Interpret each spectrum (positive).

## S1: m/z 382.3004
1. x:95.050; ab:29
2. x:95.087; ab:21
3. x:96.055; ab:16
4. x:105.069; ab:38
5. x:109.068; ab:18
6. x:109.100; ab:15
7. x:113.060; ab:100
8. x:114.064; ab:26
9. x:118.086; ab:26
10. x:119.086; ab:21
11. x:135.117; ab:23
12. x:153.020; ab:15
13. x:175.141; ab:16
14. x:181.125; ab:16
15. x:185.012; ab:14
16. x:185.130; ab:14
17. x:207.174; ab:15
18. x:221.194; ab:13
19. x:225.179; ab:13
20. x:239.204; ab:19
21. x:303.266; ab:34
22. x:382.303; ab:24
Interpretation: By mass alone: 135.117 C10H15+, 119.086 C9H11+, 118.086 C5H12NO2+, 95.087 C7H11+. Eluted at 12.3 min.

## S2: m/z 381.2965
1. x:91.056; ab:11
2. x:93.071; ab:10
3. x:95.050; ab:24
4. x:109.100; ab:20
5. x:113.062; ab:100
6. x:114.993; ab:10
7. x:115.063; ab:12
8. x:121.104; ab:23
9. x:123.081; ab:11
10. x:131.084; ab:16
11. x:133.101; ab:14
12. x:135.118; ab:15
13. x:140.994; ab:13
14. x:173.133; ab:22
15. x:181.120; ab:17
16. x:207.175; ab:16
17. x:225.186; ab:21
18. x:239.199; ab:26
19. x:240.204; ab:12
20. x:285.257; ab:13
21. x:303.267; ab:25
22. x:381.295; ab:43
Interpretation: By mass alone: 173.133 C13H17+, 95.050 C6H7O+, 93.071 C7H9+. Eluted at 12.3 min.

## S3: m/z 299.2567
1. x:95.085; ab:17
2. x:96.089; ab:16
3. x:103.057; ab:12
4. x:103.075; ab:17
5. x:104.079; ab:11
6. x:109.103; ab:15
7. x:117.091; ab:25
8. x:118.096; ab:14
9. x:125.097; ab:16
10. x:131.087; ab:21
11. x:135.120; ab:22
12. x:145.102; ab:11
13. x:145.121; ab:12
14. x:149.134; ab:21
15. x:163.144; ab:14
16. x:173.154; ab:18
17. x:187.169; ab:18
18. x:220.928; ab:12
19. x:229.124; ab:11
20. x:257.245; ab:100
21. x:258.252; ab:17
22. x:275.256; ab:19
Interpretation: Ion formula probably C18H35O3+. This scan alone may not settle the call. Eluted at 12.4 min.

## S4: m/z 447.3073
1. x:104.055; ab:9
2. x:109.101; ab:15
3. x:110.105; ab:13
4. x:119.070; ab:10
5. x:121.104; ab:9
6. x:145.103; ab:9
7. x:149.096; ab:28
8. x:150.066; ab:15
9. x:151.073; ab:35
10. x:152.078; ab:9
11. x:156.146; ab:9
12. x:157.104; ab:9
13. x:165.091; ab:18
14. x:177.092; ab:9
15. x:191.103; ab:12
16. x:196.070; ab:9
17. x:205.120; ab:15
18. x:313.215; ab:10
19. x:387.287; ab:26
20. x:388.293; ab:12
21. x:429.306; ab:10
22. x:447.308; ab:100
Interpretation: Mass differences fit C2H4O2 to 387.287. By mass alone: 119.070 C5H11O3+, 109.101 C8H13+. Eluted at 12.5 min.

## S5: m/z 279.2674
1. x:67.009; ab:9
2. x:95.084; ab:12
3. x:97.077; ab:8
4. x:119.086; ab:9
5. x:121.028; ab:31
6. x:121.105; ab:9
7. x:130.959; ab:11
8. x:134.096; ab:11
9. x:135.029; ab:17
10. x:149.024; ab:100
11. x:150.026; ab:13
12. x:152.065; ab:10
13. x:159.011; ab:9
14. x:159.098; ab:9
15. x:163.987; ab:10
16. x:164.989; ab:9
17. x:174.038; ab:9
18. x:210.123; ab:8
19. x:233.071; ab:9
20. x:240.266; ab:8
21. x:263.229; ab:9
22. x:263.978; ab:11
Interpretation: Unknown. Eluted at 12.5 min.

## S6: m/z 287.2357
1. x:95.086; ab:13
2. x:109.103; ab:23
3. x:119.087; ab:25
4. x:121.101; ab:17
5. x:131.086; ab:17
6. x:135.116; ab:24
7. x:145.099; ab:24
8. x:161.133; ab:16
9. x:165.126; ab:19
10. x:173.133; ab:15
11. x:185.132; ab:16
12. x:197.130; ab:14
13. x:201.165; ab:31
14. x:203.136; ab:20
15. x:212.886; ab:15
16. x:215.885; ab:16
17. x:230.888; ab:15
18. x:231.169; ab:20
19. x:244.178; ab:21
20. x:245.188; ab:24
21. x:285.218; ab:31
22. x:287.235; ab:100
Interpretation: Ion formula C20H31O+; adduct and structure open. Much of the strong signal is not assigned to this ion. Eluted at 12.5 min.

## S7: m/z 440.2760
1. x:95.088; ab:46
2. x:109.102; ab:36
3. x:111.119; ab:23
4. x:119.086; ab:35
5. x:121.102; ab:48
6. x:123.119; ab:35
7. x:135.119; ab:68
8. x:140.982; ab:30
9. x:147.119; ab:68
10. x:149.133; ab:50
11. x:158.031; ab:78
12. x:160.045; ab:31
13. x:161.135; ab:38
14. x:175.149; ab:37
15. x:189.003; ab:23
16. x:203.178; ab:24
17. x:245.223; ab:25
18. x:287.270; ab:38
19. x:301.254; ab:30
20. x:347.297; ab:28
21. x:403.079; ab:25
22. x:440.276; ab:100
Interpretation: Ion formula C25H39NNaO4+; adduct and structure open. This ion alone may not settle the call. Eluted at 12.5 min.

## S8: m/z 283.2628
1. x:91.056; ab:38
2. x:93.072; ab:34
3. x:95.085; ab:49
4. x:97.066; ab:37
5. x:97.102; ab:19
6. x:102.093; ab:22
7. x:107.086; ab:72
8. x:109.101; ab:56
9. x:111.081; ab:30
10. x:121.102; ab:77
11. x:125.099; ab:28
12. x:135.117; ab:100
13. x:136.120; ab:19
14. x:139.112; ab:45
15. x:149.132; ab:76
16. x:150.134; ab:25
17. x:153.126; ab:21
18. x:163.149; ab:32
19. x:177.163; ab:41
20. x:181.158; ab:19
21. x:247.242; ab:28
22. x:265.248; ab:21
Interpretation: Ion formula C18H35O2+; adduct and structure open. This scan alone may not settle the call. Eluted at 12.6 min.

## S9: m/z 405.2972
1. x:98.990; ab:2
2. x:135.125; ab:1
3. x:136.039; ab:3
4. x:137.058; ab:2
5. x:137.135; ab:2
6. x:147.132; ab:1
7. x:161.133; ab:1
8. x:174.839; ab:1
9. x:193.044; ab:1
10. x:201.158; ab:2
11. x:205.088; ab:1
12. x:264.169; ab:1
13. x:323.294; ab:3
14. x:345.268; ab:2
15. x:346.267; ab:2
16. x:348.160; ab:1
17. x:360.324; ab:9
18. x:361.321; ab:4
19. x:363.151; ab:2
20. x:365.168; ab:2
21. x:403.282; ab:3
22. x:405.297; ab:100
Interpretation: By mass alone: 161.133 C12H17+. Eluted at 12.6 min.

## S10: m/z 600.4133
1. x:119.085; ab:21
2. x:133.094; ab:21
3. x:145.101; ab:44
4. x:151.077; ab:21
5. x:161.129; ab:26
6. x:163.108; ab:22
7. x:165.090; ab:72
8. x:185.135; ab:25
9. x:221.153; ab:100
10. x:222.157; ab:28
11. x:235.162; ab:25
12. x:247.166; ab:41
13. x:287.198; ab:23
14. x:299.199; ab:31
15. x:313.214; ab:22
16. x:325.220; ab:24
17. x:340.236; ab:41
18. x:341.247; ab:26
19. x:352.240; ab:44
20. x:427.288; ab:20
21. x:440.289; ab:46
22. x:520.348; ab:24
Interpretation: By mass alone: 145.101 C11H13+, 119.085 C9H11+. Candidate ion formulas, none certain: C31H59N3O6P+ (92% of fragment height). Eluted at 12.7 min.

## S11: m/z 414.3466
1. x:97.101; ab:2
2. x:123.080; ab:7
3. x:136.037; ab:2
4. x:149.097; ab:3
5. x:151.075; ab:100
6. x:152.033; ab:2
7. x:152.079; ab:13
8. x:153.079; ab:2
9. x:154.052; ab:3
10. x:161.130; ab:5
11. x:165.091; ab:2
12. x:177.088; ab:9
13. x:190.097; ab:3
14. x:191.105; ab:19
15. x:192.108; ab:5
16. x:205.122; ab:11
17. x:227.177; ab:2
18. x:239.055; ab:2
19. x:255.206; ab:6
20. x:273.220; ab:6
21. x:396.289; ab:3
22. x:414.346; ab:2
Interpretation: Candidate ion formulas, none certain: C26H44N3O+ (57% of fragment height). Eluted at 12.8 min.

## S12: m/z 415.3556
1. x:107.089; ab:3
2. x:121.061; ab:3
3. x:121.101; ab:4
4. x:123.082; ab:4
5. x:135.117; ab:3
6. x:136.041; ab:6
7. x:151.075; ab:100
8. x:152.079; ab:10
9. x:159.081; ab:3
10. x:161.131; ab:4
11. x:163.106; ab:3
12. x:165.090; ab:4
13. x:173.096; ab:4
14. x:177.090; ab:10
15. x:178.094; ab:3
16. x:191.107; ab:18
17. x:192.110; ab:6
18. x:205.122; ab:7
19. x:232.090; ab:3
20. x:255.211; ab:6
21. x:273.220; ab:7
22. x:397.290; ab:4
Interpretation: Ion formula probably C28H47O2+. Class: Prenol lipids. Eluted at 12.8 min.
Peaks:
273.220 C19H29O+
255.211 C19H27+
205.122 C13H17O2+
191.107 C12H15O2+
177.090 C11H13O2+
161.131 C12H17+
151.075 C9H11O2+
Structure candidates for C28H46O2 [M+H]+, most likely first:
28% CC(C)=CCCC(C)CCCC(C)CCCC1(C)CCc2cc(O)c(C)c(C)c2O1
13% CC(C)=CCCC(C)CCCC(C)CCCC1(C)CCc2c(C)c(O)cc(C)c2O1
59% none of these

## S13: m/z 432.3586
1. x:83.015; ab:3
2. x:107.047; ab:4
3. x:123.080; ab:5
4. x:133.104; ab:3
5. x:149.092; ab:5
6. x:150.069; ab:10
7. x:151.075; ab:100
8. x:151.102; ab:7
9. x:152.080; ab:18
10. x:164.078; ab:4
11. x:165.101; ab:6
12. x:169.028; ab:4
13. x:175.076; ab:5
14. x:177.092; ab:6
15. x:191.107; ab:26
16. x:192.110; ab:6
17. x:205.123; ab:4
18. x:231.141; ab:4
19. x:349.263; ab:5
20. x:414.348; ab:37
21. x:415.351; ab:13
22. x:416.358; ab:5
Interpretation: Mass differences fit H2O to 414.348. Candidate ion formulas, none certain: C26H46N3O2+ (63% of fragment height); C24H51NO3P+ (56% of fragment height). The first would be C26H45N3O2 as [M+H]+. If C26H46N3O2+: assigned ions: 414.348 C26H44N3O+, 205.123 C13H17O2+, 191.107 C12H15O2+, 177.092 C11H13O2+, 175.076 C11H11O2+, 165.101 C9H13N2O+, 151.075 C9H11O2+, 123.080 C8H11O+. Eluted at 12.8 min.

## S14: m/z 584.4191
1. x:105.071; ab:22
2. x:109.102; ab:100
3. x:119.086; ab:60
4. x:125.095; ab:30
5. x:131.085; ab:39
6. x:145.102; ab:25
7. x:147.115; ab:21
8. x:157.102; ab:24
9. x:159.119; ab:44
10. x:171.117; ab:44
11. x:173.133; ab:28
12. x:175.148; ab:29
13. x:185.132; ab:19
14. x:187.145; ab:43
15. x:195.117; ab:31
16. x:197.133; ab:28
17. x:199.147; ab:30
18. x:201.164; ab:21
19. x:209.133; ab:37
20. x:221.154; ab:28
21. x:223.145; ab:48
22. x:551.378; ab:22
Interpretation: By mass alone: 173.133 C13H17+, 171.117 C13H15+, 157.102 C12H13+, 145.102 C11H13+, 131.085 C10H11+, 119.086 C9H11+, 109.102 C8H13+. Eluted at 12.8 min.

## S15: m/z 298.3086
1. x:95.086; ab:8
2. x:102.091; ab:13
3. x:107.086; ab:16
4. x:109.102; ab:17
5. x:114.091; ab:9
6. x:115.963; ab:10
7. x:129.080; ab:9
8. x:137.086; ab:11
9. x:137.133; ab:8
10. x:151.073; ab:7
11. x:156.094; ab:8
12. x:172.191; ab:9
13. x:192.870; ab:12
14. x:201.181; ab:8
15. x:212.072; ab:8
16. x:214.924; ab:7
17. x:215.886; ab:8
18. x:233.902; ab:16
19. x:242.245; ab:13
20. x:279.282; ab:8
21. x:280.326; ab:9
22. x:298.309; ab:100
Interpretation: Ion formula probably C19H40NO+. This scan alone may not settle the call. Eluted at 12.9 min.

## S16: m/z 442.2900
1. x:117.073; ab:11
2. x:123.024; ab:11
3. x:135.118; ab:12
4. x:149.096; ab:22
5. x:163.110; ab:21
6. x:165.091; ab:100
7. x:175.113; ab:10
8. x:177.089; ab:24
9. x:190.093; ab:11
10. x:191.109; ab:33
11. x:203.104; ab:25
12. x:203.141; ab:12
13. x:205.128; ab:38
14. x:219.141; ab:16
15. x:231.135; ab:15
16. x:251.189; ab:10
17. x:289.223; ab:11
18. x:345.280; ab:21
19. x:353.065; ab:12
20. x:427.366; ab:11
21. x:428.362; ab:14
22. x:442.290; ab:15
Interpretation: [M+Na]+ of C25H41NO4; a weak lead is 2-hydroxy-5-(octadecanoylamino)benzoic acid, CCCCCCCCCCCCCCCCCC(=O)Nc1ccc(O)c(C(=O)O)c1 or something close to it. Class: Benzene and substituted derivatives. This ion alone may not settle the call. Eluted at 13.1 min.
Peaks:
442.290 C25H41NNaO4+ (precursor)
345.280 C23H37O2+ (C2H4NNaO2 lost)
231.135 C13H20NaO2+
203.141 C12H20NaO+
203.104 C11H16NaO2+
177.089 C9H14NaO2+
175.113 C12H15O+
165.091 C10H13O2+
163.110 C9H16NaO+
149.096 C10H13O+
135.118 C10H15+

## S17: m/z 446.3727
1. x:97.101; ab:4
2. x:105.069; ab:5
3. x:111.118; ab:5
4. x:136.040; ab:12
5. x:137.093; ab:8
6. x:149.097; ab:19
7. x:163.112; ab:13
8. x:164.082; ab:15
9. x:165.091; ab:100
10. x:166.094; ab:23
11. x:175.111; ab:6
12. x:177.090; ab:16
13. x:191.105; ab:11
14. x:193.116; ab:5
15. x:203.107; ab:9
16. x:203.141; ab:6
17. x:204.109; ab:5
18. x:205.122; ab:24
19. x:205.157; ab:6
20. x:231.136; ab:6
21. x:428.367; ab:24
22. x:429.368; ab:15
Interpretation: Ion formula probably C29H49O3+. The selected precursor is its M+1 isotope peak. Eluted at 13.1 min.

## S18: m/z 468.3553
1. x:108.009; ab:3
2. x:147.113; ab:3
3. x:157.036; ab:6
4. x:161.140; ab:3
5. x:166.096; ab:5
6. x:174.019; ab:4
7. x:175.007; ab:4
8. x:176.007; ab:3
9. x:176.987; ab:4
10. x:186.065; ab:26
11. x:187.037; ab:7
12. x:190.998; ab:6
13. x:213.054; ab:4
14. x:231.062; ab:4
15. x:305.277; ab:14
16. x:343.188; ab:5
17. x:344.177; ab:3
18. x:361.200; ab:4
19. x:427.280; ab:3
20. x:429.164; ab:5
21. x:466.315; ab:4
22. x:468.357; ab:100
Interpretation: By mass alone: 161.140 C6H17N4O+. Eluted at 13.2 min.

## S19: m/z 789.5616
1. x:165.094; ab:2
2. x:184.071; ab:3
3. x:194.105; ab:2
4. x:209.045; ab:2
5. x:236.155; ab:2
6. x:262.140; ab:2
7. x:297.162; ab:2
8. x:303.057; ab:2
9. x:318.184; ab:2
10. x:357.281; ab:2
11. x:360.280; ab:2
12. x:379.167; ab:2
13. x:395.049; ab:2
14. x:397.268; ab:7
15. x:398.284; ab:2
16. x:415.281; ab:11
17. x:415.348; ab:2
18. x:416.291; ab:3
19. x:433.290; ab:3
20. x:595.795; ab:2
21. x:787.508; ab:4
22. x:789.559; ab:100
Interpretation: Likely CC(CCC(=O)O)C1CCC2C3C(O)CC4CC(OC(=O)CCC(C)C5CCC6C7CCC8CC(O)CCC8(C)C7CC(O)C56C)CCC4(C)C3CCC12C or a close isomer (C48H78O7, [M+Na]+). Class: Steroids and steroid derivatives. This scan alone may not settle the call. Eluted at 13.3 min.
Peaks:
789.559 C48H78NaO7+ (precursor)
397.268 C24H38NaO3+
357.281 C24H37O2+
209.045 C10H9O5+
Structure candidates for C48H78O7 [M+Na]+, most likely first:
13% CC(CCC(=O)O)C1CCC2C3C(O)CC4CC(OC(=O)CCC(C)C5CCC6C7CCC8CC(O)CCC8(C)C7CC(O)C56C)CCC4(C)C3CCC12C
7% CC(CCC(=O)OC1CCC2(C)C(CCC3C2CC(O)C2(C)C(C(C)CCC(=O)O)CCC32)C1)C1CCC2C3CCC4CC(O)CCC4(C)C3CC(O)C12C
5% CC(CCC(=O)OC1CCC2(C)C(C1)CC(O)C1C2CCC2(C)C(C(C)CCC(=O)O)CCC12)C1CCC2C3C(O)CC4CC(O)CCC4(C)C3CCC12C
3% CC(CCC(=O)OC1CC2CC(O)CCC2(C)C2CCC3(C)C(C(C)CCC(=O)O)CCC3C12)C1CCC2C3C(O)CC4CC(O)CCC4(C)C3CCC12C
72% none of these

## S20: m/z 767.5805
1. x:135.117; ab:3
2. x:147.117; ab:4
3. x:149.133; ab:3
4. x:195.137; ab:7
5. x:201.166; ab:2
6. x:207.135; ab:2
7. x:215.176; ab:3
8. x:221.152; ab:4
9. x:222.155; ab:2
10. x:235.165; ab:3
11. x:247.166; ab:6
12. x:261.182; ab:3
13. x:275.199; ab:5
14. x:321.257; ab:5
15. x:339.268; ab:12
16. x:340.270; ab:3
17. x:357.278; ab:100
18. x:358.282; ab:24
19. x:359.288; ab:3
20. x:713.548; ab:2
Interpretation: [M+H]+ of C48H78O7; a weak lead is CC(CCC(=O)OC1CCC2(C)C(CCC3C2CC(O)C2(C)C(C(C)CCC(=O)O)CCC32)C1)C1CCC2C3CCC4CC(O)CCC4(C)C3CC(O)C12C or something close to it. Eluted at 13.3 min.
Peaks:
357.278 C24H37O2+
339.268 C24H35O+
321.257 C24H33+
275.199 C18H27O2+
221.152 C14H21O2+
195.137 C12H19O2+
Structure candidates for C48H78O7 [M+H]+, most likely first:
12% CC(CCC(=O)OC1CCC2(C)C(C1)CC(O)C1C2CCC2(C)C(C(C)CCC(=O)O)CCC12)C1CCC2C3C(O)CC4CC(O)CCC4(C)C3CCC12C
8% CC(CCC(=O)OC1CCC2(C)C(CCC3C2CC(O)C2(C)C(C(C)CCC(=O)O)CCC32)C1)C1CCC2C3CCC4CC(O)CCC4(C)C3CC(O)C12C
3% CC(CCC(=O)O)C1CCC2C3C(O)CC4CC(OC(=O)CCC(C)C5CCC6C7CCC8CC(O)CCC8(C)C7CC(O)C56C)CCC4(C)C3CCC12C
3% CC(CCC(=O)OC1CCC2(C)C(C1)CC(O)C1C2CCC2(C)C(C(C)CCC(=O)O)CCC12)C1CCC2C3CC(O)C4CC(O)CCC4(C)C3CCC12C
3% CC(CCC(=O)OC1CC2CC(O)CCC2(C)C2CCC3(C)C(C(C)CCC(=O)O)CCC3C12)C1CCC2C3C(O)CC4CC(O)CCC4(C)C3CCC12C
71% none of these

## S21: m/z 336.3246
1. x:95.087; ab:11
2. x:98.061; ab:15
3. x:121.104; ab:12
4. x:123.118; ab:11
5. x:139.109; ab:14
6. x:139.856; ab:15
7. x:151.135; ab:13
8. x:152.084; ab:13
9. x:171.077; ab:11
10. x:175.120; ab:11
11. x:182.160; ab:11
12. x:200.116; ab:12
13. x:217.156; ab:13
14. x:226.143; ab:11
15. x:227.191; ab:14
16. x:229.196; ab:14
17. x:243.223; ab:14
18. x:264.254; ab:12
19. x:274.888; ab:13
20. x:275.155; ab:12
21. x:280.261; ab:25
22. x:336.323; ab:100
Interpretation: Ion formula probably C22H42NO+. This scan alone may not settle the call. Much of the strong signal is not assigned to this ion. Eluted at 13.3 min.

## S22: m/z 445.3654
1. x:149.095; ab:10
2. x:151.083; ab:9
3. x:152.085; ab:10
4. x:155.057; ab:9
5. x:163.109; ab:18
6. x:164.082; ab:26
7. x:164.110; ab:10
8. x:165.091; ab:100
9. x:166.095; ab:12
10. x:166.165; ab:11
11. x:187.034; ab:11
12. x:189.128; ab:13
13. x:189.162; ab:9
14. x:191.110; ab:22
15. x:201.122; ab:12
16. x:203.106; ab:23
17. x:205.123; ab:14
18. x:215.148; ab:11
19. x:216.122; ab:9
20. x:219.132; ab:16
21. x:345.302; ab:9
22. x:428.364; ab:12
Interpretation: Ion formula probably C29H49O3+. Class: Prenol lipids. Eluted at 13.3 min.
Peaks:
205.123 C13H17O2+
203.106 C13H15O2+
189.162 C14H21+
189.128 C13H17O+
165.091 C10H13O2+
149.095 C10H13O+

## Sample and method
Source: Homo sapiens
Acquired on: maXis
Study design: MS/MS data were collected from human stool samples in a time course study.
Sample metadata: method: maXis instrument, MS/MS; material: stool
Data set: Human Stool Study from Human Stool
